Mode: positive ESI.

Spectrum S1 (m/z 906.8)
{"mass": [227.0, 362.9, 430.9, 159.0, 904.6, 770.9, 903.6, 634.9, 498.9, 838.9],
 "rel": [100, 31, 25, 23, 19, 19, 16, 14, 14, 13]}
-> Probably not a sample metabolite as such: salt cluster ion, C13H13O26Na14+. A better scan would help confirm this. (p = 0.84). RT = 10.8 min

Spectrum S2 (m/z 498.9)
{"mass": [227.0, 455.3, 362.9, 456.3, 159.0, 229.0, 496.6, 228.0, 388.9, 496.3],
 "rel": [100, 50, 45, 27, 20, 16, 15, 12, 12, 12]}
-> Likely inorganic or metal-containing ion. A better scan would help confirm this. (p = 0.54). RT = 10.9 min

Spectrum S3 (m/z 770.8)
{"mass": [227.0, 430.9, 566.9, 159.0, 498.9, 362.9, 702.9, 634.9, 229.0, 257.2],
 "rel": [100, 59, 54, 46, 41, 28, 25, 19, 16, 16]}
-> Probably not a sample metabolite as such: salt cluster ion, C11H7O18F6Na10+. A better scan would help confirm this. (p = 0.84). RT = 10.9 min

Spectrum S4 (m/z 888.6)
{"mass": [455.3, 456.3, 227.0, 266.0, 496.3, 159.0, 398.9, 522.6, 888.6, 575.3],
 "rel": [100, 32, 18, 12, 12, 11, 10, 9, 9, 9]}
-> Tentative composition C54H88NaO8+. What was isolated is the M+1 isotope of that ion. (p = 0.56). RT = 11.0 min

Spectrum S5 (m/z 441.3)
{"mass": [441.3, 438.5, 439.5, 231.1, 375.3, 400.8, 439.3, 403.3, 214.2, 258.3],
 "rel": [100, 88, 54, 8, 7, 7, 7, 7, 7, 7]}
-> Tentative composition C26H42NaO4+. A better scan would help confirm this. RT = 11.1 min

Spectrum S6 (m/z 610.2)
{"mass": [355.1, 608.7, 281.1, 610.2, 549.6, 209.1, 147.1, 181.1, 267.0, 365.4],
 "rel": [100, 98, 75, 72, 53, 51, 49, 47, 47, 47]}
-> Tentative composition C27H32NO15+. A better scan would help confirm this. RT = 11.3 min

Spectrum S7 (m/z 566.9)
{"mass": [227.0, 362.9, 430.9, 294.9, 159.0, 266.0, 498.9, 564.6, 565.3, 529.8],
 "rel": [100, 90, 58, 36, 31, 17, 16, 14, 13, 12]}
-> Likely inorganic or metal-containing ion. A better scan would help confirm this. (p = 0.58). RT = 11.4 min

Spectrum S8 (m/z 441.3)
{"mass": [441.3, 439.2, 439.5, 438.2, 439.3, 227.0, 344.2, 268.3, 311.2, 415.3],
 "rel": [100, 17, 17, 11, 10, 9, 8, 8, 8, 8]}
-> Tentative composition C26H42NaO4+. A better scan would help confirm this. RT = 11.6 min

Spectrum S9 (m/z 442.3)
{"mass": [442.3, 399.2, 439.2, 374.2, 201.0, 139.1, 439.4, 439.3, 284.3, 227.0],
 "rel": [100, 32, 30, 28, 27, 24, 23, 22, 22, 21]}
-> Tentative composition C26H42NaO4+. What was isolated is the M+1 isotope of that ion. RT = 11.7 min

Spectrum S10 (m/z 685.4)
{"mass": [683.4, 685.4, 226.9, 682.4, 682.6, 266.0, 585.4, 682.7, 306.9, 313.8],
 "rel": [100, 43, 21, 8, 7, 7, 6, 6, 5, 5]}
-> Ion formula C42H63NaO4P+; adduct and structure open. Another ion of the same compound would help confirm this. RT = 11.9 min

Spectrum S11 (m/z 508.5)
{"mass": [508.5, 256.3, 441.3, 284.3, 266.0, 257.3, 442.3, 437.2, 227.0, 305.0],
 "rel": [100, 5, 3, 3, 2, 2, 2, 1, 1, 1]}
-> Tentative composition C34H70NO+. A better scan would help confirm this. RT = 11.9 min

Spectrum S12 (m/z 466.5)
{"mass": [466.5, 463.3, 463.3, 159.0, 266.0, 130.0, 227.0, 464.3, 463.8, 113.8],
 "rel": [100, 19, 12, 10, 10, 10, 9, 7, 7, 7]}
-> Tentative composition C32H68N+. A better scan would help confirm this. RT = 12.0 min

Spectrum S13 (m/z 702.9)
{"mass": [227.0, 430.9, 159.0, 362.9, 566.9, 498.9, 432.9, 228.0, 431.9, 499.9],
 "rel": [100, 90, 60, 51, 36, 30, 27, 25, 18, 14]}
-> Probably not a sample metabolite as such: salt cluster ion, C10H6O16F6Na9+. A better scan would help confirm this. (p = 0.81). RT = 12.0 min

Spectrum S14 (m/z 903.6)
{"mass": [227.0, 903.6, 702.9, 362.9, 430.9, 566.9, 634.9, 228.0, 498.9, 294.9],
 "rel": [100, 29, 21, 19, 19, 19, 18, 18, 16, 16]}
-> Tentative composition C55H75N4O7+. A better scan would help confirm this. RT = 12.0 min

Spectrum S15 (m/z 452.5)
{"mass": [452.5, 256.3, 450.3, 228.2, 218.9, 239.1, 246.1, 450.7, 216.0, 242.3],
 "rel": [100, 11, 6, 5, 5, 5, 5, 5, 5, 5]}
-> Tentative composition C30H62NO+. A better scan would help confirm this. RT = 12.4 min

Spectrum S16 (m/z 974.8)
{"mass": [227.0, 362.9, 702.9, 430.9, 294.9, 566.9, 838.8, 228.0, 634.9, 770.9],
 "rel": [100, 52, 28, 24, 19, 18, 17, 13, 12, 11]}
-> Tentative composition C63H108NO6+. A better scan would help confirm this. RT = 12.5 min

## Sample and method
Species: Cyanobacteria
MS platform: maXis
Preparation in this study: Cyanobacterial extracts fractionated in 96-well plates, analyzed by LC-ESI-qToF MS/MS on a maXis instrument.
Method: LC-ESI-qToF MS/MS, maXis
Study: Cyanobacteria
